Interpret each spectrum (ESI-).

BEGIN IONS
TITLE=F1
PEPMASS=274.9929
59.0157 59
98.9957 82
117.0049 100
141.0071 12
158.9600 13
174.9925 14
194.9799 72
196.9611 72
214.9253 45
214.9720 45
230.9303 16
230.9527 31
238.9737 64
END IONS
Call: Reads as inorganic or metal-containing ion. A better scan would help confirm this. RT = 270 s Energy setting: 30.

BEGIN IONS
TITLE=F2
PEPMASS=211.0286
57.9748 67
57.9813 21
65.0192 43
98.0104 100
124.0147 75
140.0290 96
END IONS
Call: Likely formula C7H8N4O2S ([M-H]-, ion C7H7N4O2S-). RT = 261 s Energy setting: 30.
Peak formulas, by exact mass: 57.9748 CNS-; 124.0147 C4H2N3O2-; 140.0290 C5H6N3S-

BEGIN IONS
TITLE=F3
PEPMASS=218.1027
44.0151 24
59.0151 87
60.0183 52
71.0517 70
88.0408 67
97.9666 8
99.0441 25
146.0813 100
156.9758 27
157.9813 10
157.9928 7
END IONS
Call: Ion formula C9H16NO5-; adduct and structure open. A better scan would help confirm this. The spectrum may be mixed. RT = 258 s Energy setting: 30.
Peak formulas, by exact mass: 44.0151 CH2NO-; 59.0151 C2H3O2-; 88.0408 C3H6NO2-; 99.0441 C5H7O2-; 146.0813 C6H12NO3-

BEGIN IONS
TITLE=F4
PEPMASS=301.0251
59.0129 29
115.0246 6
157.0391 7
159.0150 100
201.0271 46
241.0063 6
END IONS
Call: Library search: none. No formula scored well. Low-mass fragments fit 59.0129 C2H3O2-. RT = 267 s Energy setting: 30.

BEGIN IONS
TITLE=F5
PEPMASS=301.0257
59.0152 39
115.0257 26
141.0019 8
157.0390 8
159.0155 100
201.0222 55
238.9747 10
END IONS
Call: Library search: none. Tentative formulas, best first: C9H9N4O6S-, score 0.49. Low-mass fragments fit 59.0152 C2H3O2-. RT = 258 s Energy setting: 30.

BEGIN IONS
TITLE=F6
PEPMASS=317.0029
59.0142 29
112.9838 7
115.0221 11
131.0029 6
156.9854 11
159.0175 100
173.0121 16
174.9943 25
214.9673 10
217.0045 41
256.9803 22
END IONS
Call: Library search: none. Tentative formulas, best first: C11H4F3N2O6-, score 0.50; C9H9N4O5S2-, score 0.09. Losses from the precursor: C2H4O2 to 256.9803. Low-mass fragments fit 59.0142 C2H3O2-. RT = 270 s Energy setting: 30.

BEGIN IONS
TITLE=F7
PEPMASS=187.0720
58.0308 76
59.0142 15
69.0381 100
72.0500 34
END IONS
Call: Likely formula C7H12N2O4 ([M-H]-, ion C7H11N2O4-). Some main peaks are unassigned, so the spectrum may be mixed. RT = 266 s Energy setting: 30.

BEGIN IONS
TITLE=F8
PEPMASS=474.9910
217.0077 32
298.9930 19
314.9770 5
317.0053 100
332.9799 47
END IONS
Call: Reads as inorganic or metal-containing ion. A better scan would help confirm this. RT = 269 s Energy setting: 30.

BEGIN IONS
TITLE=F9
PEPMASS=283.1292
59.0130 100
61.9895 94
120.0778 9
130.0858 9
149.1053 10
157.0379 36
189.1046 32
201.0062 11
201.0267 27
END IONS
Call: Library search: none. Tentative formulas, best first: C13H19N2O5-, score 0.85. Assuming C13H19N2O5-: peaks explained: 189.1046 C11H13N2O-, 130.0858 C6H12NO2-, 59.0130 C2H3O2-. The spectrum may be mixed. RT = 267 s Energy setting: 30.

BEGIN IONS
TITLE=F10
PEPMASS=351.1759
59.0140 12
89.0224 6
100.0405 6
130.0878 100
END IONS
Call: Best ion formula, uncertain: C14H27N2O8-. RT = 260 s Energy setting: 30.
Peak formulas, by exact mass: 59.0140 C2H3O2-; 100.0405 C4H6NO2-; 130.0878 C6H12NO2-

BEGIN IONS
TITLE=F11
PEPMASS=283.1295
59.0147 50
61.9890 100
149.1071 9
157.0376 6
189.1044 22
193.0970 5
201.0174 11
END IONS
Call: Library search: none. Tentative formulas, best first: C13H19N2O5-, score 0.71. Assuming C13H19N2O5-: fragment formulas: 193.0970 C10H13N2O2-, 189.1044 C11H13N2O-, 149.1071 C9H13N2-, 59.0147 C2H3O2-. RT = 268 s Energy setting: 30.

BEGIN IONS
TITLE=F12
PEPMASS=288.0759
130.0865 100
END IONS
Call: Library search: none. Tentative formulas, best first: C8H18NO8S-, score 0.33. RT = 259 s Energy setting: 30.

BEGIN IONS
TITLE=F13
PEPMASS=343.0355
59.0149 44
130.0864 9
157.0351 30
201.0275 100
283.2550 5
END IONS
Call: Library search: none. No formula scored well. Low-mass fragments fit 59.0149 C2H3O2-. RT = 267 s Energy setting: 30.

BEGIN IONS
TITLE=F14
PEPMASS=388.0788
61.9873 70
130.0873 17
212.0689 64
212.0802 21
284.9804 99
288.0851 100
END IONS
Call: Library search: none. Tentative formulas, best first: C15H19NO9P-, score 0.22. RT = 271 s Energy setting: 30.

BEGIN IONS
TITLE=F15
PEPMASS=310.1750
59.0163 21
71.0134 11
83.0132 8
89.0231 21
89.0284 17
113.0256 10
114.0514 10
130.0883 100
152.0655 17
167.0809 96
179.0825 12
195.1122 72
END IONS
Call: [M-H]- of C15H25N3O4; a weak lead is Val-pro-pro, CC(C)C(N)C(=O)N1CCCC1C(=O)N1CCCC1C(=O)O or something close to it. A better scan would help confirm this. RT = 267 s Energy setting: 30.
Structure candidates for C15H25N3O4 [M-H]-, most likely first: Pro-Val-Pro, CC(C)C(NC(=O)C1CCCN1)C(=O)N1CCCC1C(=O)O (0.25); Val-pro-pro, CC(C)C(N)C(=O)N1CCCC1C(=O)N1CCCC1C(=O)O (0.14); none of these (0.61)
Peak formulas, by exact mass: 71.0134 C3H3O2-; 83.0132 C4H3O2-; 89.0231 C3H5O3-; 113.0256 C5H5O3-; 130.0883 C6H12NO2-; 167.0809 C8H11N2O2-; 179.0825 C9H11N2O2-; 195.1122 C10H15N2O2-

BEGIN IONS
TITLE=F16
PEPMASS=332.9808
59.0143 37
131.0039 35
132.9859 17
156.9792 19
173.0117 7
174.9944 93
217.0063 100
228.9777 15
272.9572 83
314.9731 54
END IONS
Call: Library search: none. No formula scored well. Losses from the precursor: C2H4O2 to 272.9572. Low-mass fragments fit 59.0143 C2H3O2-. RT = 271 s Energy setting: 30.

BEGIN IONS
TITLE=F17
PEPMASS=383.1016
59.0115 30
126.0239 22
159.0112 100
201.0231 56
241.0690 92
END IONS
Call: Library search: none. Tentative formulas, best first: C15H19N4O6S-, score 0.11. RT = 257 s Energy setting: 30.

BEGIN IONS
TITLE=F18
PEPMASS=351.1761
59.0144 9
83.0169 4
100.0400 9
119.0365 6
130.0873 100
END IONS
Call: Best ion formula, uncertain: C14H27N2O8-. RT = 264 s Energy setting: 30.
Peak formulas, by exact mass: 59.0144 C2H3O2-; 100.0400 C4H6NO2-; 130.0873 C6H12NO2-

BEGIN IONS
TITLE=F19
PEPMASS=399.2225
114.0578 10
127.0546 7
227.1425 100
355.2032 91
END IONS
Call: Likely formula C18H32N4O6 ([M-H]-, ion C18H31N4O6-). A better scan would help confirm this. RT = 266 s Energy setting: 30.
Peak formulas, by exact mass: 127.0546 C10H7-; 227.1425 C16H19O-

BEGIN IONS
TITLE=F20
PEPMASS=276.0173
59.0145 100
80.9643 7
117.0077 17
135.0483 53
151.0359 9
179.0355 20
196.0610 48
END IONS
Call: Likely formula C9H11NO7S ([M-H]-, ion C9H10NO7S-). RT = 270 s Energy setting: 30.
Peak formulas, by exact mass: 59.0145 C2H3O2-; 80.9643 HO3S-; 179.0355 C9H7O4-; 196.0610 C9H10NO4-

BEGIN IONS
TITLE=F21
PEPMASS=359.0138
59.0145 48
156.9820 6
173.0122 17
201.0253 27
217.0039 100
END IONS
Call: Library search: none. Tentative formulas, best first: C10H15O10S2-, score 0.18. Low-mass fragments fit 59.0145 C2H3O2-. RT = 266 s Energy setting: 30.

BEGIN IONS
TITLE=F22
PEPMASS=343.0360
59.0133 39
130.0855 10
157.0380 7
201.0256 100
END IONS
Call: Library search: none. No formula scored well. Low-mass fragments fit 59.0133 C2H3O2-. RT = 259 s Energy setting: 30.

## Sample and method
Mass spectrometer: ABI Sciex 6600 TripleTOF
Sample: method: HILIC, negative mode; run type: pooled QC; chromatography: HILIC; ACQUITY UPLC BEH Amide (100 x 2.1mm,1.7um); material: Holobiont; sample source: holobiont
Data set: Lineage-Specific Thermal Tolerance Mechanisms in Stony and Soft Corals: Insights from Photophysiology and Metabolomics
